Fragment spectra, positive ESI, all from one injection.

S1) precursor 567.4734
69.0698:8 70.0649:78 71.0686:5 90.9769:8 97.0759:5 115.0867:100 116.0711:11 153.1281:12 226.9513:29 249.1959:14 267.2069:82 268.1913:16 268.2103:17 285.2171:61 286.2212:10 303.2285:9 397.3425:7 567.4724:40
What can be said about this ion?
Peaks explained: 285.2171 C15H29N2O3+, 268.1913 C15H26NO3+, 267.2069 C15H27N2O2+, 249.1959 C15H25N2O+, 115.0867 C5H11N2O+, 70.0649 C4H8N+. Best ion formula, uncertain: C33H63N2O5+. (p = 0.77). Retention 1156 s.
Possible structures for C33H62N2O5 [M+H]+ (probability): CCCCCCCCC=CCCCCCCCC(=O)OC(CCC)CCCCCC(=O)NC(CCCN)C(=O)O 13%; CCCCCC=CCCCCCCCC(=O)OC(CCCCCC)CCCCCC(=O)NC(CCCN)C(=O)O 8%; CCCCCCC=CCCCCCCCC(=O)OC(CCCCC)CCCCCC(=O)NC(CCCN)C(=O)O 4%; something else 75%

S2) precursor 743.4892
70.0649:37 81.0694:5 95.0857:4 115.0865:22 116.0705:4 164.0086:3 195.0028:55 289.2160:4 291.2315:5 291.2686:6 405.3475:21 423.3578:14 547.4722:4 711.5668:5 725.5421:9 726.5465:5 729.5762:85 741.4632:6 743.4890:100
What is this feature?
Fragments with one fitting formula: 115.0865 C5H11N2O+, 81.0694 C6H9+, 70.0649 C4H8N+. Often a marker: 70.0649 (proline immonium); isomers are possible. Retention 1222 s.

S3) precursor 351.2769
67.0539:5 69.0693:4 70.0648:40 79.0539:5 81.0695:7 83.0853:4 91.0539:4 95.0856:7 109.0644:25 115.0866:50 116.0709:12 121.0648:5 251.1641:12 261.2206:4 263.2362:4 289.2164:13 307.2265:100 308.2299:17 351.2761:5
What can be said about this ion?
Fragments with one fitting formula: 116.0709 C5H10NO2+, 115.0866 C5H11N2O+, 70.0648 C4H8N+. Often a marker: 70.0648 (proline immonium); isomers are possible. Retention 1143 s.

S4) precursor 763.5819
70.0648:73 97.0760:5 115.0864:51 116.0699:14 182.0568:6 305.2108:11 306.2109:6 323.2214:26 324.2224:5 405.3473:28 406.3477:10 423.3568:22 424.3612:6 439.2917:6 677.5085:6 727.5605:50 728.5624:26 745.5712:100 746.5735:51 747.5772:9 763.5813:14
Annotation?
Assigned ions: 745.5712 C44H77N2O7+, 115.0864 C5H11N2O+, 70.0648 C4H8N+. Best ion formula, uncertain: C44H79N2O8+. (p = 0.67). Retention 1142 s.

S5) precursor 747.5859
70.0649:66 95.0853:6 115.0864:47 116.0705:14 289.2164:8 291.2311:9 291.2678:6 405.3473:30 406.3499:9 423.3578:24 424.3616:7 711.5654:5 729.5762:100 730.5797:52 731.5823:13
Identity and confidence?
Mass differences fit H2O to 729.5762. Fragments with one fitting formula: 116.0705 C5H10NO2+, 115.0864 C5H11N2O+, 70.0649 C4H8N+. Often a marker: 70.0649 (proline immonium); isomers are possible. Retention 1221 s.

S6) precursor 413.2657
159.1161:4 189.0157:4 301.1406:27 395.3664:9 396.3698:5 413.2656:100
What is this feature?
C24H38NaO4+; most likely C24H38O4 as [M+Na]+. No structure assigned. (p = 0.88). Retention 1251 s.
Possible structures for C24H38O4 [M+Na]+ (probability): Dioctyl Phthalate, CCCCCCCCOC(=O)c1ccccc1C(=O)OCCCCCCCC 44%; Diisooctyl phthalate, CC(C)CCCCCOC(=O)c1ccccc1C(=O)OCCCCCC(C)C 23%; CCCCCCC(C)OC(=O)c1ccccc1C(=O)OC(C)CCCCCC 3%; something else 30%

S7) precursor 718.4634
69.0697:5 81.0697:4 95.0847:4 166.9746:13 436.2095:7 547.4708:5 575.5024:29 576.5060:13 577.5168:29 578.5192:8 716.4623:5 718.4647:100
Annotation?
Fragments with one fitting formula: 81.0697 C6H9+, 69.0697 C5H9+. Retention 1270 s.

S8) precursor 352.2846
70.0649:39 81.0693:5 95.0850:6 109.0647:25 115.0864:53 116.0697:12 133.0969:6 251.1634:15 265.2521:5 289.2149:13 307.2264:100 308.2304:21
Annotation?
Main product ions: 307.2264 C19H31O3+, 251.1634 C15H23O3+, 109.0647 C7H9O+, 70.0649 C4H8N+. Best ion formula, uncertain: C21H38NO3+. (p = 0.73). Retention 1215 s.

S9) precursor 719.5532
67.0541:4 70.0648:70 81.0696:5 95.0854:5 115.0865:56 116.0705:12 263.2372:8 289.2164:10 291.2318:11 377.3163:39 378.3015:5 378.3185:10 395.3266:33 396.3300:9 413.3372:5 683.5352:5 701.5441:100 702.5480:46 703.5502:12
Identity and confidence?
Formula candidates: C40H76N2NaO7+ (score 0.56, explains 96%). Top candidate: [M+Na]+ of C40H76N2O7. Assuming C40H76N2NaO7+: main product ions: 701.5441 C40H74N2NaO6+, 115.0865 C5H11N2O+, 70.0648 C4H8N+. Mass differences fit H2O to 701.5441. Retention 1145 s.

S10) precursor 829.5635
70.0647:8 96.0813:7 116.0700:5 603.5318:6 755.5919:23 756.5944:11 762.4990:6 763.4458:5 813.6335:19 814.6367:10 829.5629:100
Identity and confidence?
Fragments with one fitting formula: 116.0700 C5H10NO2+, 96.0813 C6H10N+, 70.0647 C4H8N+. Often a marker: 70.0647 (proline immonium); isomers are possible. Retention 1256 s.

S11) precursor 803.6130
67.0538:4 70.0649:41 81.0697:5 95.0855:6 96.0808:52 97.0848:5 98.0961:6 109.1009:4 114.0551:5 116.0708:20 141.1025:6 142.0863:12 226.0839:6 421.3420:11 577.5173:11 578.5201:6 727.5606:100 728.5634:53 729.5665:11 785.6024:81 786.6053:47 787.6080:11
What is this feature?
Mass differences fit H2O to 785.6024. Fragments with one fitting formula: 116.0708 C5H10NO2+, 96.0808 C6H10N+, 70.0649 C4H8N+. Often a marker: 70.0649 (proline immonium); isomers are possible. Retention 1173 s.

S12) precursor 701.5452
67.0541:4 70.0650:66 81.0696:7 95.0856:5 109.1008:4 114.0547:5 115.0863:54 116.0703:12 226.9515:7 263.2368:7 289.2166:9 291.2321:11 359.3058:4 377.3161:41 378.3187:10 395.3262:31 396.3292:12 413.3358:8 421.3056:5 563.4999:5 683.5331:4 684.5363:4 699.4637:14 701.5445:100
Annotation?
Formula candidates: C42H73N2O6+ (score 0.42, explains 86%). Fragments with one fitting formula: 116.0703 C5H10NO2+, 115.0863 C5H11N2O+, 70.0650 C4H8N+. Often a marker: 70.0650 (proline immonium); isomers are possible. Retention 1142 s.

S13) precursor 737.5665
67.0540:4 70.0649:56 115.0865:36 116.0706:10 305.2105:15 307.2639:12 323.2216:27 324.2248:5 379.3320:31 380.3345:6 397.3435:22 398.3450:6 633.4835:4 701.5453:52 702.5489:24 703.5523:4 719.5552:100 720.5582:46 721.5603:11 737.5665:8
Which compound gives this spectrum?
Mass differences fit H2O to 719.5552, 2 H2O to 701.5453. Fragments with one fitting formula: 116.0706 C5H10NO2+, 115.0865 C5H11N2O+, 70.0649 C4H8N+. Often a marker: 70.0649 (proline immonium); isomers are possible. Retention 1134 s.

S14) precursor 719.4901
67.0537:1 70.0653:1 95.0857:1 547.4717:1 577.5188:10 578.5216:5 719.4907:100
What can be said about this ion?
Fragments with one fitting formula: 95.0857 C7H11+, 70.0653 C4H8N+. Retention 1184 s.

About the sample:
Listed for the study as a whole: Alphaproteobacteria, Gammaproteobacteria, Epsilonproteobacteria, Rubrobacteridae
MS platform: maXis
Preparation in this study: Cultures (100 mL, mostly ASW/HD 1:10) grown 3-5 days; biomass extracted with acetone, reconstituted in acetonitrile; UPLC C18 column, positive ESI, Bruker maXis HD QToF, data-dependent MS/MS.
Material: bacterial cells
Method: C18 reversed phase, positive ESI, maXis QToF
Extract: acetone extract of biomass
Data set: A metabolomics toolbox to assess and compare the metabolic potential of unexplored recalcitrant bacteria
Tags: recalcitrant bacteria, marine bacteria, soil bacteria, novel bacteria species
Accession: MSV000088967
